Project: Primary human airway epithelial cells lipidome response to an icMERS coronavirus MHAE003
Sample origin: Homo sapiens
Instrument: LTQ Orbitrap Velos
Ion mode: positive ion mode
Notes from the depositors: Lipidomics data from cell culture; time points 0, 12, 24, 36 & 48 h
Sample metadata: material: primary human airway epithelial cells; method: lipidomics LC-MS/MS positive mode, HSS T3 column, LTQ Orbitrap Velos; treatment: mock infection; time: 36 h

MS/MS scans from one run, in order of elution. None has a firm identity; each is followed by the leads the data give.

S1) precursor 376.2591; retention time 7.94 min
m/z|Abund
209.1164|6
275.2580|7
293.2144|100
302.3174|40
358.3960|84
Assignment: Best ion formula, uncertain: C21H34N3O3+. This ion alone may not settle the call.

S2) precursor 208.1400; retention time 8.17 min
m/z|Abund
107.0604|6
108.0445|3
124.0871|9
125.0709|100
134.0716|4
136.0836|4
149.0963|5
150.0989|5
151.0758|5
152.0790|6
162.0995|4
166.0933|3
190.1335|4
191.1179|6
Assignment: No annotation.

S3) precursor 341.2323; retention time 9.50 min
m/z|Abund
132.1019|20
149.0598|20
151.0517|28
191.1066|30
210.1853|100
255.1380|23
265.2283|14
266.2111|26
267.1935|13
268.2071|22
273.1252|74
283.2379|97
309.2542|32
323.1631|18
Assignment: Unassigned.

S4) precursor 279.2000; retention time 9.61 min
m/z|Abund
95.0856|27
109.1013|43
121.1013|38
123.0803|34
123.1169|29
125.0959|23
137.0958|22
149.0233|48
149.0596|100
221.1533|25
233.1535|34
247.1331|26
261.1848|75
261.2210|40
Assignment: Unknown.

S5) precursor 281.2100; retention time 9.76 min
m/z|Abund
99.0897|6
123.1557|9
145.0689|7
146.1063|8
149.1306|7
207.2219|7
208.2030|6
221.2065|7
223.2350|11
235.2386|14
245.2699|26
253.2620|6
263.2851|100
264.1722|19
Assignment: Composition C17H29O3+; not identified further. A better scan would help confirm this. Much of the strong signal is not assigned to this ion.

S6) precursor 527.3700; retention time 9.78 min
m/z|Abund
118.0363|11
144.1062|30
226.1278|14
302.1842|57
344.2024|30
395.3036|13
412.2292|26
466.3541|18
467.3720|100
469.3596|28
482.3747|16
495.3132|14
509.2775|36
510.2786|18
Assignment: Composition C28H51N2O7+; not identified further. A better scan would help confirm this.

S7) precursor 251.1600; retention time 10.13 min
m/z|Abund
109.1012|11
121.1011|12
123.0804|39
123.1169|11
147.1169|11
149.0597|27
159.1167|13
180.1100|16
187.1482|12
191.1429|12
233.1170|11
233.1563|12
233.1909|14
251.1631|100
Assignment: Fragments with one fitting formula: 123.1169 C9H15+, 109.1012 C8H13+.

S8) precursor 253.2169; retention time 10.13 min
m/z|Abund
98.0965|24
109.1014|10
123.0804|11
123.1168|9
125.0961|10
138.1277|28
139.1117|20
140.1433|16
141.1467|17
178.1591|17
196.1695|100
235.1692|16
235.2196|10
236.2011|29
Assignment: Fragments with one fitting formula: 123.1168 C9H15+, 109.1014 C8H13+.

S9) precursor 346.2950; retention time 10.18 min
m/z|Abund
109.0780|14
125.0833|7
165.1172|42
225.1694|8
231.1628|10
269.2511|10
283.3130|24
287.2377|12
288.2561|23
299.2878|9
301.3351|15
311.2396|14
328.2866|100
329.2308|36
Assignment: Best ion formula, uncertain: C19H40NO4+. Much of the strong signal is not assigned to this ion.

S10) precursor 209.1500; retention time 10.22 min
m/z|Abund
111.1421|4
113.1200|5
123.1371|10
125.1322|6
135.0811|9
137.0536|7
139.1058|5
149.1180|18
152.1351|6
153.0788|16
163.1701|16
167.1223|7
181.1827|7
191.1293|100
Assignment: Fragments with one fitting formula: 149.1180 C7H17O3+, 125.1322 C9H17+.

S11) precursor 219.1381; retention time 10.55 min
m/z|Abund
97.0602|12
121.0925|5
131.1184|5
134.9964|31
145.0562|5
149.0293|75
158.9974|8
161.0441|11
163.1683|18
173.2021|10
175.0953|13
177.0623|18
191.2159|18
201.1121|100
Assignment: Best ion formula, uncertain: C14H19O2+. A better scan would help confirm this. Much of the strong signal is not assigned to this ion.

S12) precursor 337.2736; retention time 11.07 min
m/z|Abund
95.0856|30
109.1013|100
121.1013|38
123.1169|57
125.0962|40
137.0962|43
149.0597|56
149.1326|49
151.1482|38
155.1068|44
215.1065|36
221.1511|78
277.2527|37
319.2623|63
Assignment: Mass differences fit H2O to 319.2623, C2H4O2 to 277.2527. Fragments with one fitting formula: 151.1482 C11H19+, 149.1326 C11H17+, 123.1169 C9H15+, 121.1013 C9H13+, 109.1013 C8H13+, 95.0856 C7H11+.

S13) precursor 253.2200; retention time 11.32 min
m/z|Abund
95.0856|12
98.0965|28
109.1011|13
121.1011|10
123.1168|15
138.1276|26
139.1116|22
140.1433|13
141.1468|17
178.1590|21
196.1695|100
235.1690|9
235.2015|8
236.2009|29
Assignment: Unknown.

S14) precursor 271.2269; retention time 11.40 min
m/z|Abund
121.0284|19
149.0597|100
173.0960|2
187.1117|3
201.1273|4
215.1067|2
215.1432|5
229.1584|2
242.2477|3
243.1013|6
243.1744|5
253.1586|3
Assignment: Best ion formula, uncertain: C16H31O3+. The call may need more than this one scan.

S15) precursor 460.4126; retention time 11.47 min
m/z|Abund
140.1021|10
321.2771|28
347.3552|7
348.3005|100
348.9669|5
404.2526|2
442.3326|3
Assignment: Candidate ion formulas, none certain: C30H54NO2+, score 0.59. If right, neutral C30H53NO2, [M+H]+.

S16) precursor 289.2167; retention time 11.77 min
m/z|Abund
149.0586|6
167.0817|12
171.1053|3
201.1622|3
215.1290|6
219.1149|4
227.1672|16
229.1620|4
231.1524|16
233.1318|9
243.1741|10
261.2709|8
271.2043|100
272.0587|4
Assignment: C19H29O2+; most likely C19H28O2 as [M+H]+. No structure assigned.
Annotated peaks: m/z 149.0586 C9H9O2+ (loss of C10H20); m/z 243.1741 C17H23O+ (loss of C2H6O); m/z 271.2043 C19H27O+ (loss of H2O)
Possible structures for C19H28O2 [M+H]+ (probability): 18-Methyl-19-nortestosterone, CCC12CCC3C4CCC(=O)C=C4CCC3C1CCC2O: 6%; androstanedione, CC12CCC3C(CCC4CC(=O)CCC43C)C1CCC2=O: 6%; Dehydroepiandrosterone, CC12CCC3C(CC=C4CC(O)CCC43C)C1CCC2=O: 5%; Trestolone, CC1CC2=CC(=O)CCC2C2CCC3(C)C(O)CCC3C12: 3%; Normethandrone, CC1(O)CCC2C3CCC4=CC(=O)CCC4C3CCC21C: 3%; none of these: 77%

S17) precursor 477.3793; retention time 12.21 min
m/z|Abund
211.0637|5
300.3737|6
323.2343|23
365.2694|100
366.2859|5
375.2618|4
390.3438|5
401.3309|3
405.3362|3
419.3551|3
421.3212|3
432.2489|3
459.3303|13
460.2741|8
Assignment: Candidate ion formulas, none certain: C27H49N4O3+, score 0.13.

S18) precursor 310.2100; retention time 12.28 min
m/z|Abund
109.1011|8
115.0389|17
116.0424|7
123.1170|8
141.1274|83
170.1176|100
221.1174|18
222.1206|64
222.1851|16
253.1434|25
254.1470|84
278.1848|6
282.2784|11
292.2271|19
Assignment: Mass differences fit C4H8 to 254.1470. Fragments with one fitting formula: 123.1170 C9H15+, 115.0389 C5H7O3+, 109.1011 C8H13+.

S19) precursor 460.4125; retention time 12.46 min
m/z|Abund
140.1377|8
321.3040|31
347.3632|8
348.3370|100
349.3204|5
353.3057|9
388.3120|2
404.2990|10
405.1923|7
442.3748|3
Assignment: Candidate ion formulas, none certain: C30H54NO2+, score 0.29.

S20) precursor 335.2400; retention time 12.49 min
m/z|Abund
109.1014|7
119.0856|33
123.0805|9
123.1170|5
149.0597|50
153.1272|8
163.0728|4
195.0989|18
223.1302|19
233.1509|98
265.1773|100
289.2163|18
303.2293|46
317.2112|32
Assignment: Fragments with one fitting formula: 119.0856 C9H11+, 109.1014 C8H13+.

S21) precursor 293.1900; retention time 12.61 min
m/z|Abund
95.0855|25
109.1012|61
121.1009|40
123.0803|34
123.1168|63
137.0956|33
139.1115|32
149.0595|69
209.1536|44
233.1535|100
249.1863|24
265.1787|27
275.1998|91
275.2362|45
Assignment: Fragments with one fitting formula: 123.1168 C9H15+, 121.1009 C9H13+, 109.1012 C8H13+, 95.0855 C7H11+.

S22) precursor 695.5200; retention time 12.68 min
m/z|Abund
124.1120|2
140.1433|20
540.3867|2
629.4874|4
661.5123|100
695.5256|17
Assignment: Fragments with one fitting formula: 140.1433 C9H18N+. Candidate ion formulas, none certain: C39H71N2O8+, score 0.14.

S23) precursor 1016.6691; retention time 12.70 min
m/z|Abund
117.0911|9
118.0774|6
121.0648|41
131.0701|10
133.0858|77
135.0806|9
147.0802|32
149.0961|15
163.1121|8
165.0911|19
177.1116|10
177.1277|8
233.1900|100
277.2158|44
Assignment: C50H98NO19+; most likely C50H94O19 as [M+NH4]+. No structure assigned.
Annotated peaks: m/z 117.0911 C6H13O2+; m/z 121.0648 C8H9O+; m/z 131.0701 C6H11O3+; m/z 133.0858 C6H13O3+; m/z 135.0806 C9H11O+; m/z 147.0802 C10H11O+; m/z 149.0961 C10H13O+; m/z 163.1121 C11H15O+; m/z 165.0911 C10H13O2+; m/z 177.1116 C8H17O4+; m/z 177.1277 C12H17O+; m/z 233.1900 C16H25O+; m/z 277.2158 C18H29O2+
Possible structures for C50H94O19 [M+NH4]+ (probability): CC(C)(C)CC(C)(C)c1ccc(OCCOCCOCCOCCOCCOCCOCCOCCOCCOCCOCCOCCOCCOCCOCCOCCOCCOCCO)cc1: 30%; CCCCCCCCc1ccc(OCCOCCOCCOCCOCCOCCOCCOCCOCCOCCOCCOCCOCCOCCOCCOCCOCCOCCO)cc1: 28%; none of these: 42%

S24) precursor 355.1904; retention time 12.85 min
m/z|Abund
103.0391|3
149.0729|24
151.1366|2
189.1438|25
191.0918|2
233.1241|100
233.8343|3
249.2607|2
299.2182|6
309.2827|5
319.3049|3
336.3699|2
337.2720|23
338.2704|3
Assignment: Composition C22H27O4+; not identified further. A better scan would help confirm this. Much of the strong signal is not assigned to this ion.

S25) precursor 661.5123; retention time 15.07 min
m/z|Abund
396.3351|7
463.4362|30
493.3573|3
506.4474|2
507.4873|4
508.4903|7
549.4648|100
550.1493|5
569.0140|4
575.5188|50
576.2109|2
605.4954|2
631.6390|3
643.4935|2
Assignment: Reads as inorganic or metal-containing ion. A better scan would help confirm this.

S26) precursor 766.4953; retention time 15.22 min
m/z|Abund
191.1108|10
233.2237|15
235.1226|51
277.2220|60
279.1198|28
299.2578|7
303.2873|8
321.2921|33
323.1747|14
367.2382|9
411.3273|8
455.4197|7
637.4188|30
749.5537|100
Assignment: Composition C38H72NO14+; not identified further. A better scan would help confirm this. Much of the strong signal is not assigned to this ion.

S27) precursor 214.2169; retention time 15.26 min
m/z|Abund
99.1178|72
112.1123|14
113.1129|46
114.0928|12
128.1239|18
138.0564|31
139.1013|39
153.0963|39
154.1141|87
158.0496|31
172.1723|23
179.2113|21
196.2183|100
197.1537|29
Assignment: Best ion formula, uncertain: C13H28NO+. A better scan would help confirm this. Much of the strong signal is not assigned to this ion.

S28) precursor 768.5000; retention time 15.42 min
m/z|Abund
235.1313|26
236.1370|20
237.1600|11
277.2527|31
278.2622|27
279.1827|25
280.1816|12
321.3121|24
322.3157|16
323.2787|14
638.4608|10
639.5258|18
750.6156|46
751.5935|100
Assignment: Best ion formula, uncertain: C38H72NO14+. What was isolated is the M+2 isotope of that ion.

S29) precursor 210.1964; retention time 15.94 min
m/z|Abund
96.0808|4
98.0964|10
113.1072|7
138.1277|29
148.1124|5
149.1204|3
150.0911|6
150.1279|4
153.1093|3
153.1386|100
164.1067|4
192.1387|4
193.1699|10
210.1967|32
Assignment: C12H24N3+; most likely C12H23N3 as [M+H]+. No structure assigned.
Annotated peaks: m/z 96.0808 C6H10N+ (loss of C6H14N2); m/z 98.0964 C6H12N+ (loss of C6H12N2); m/z 113.1072 C6H13N2+ (loss of C6H11N); m/z 138.1277 C9H16N+ (loss of C3H8N2); m/z 153.1386 C9H17N2+ (loss of C3H7N); m/z 193.1699 C12H21N2+ (loss of NH3); m/z 210.1967 precursor
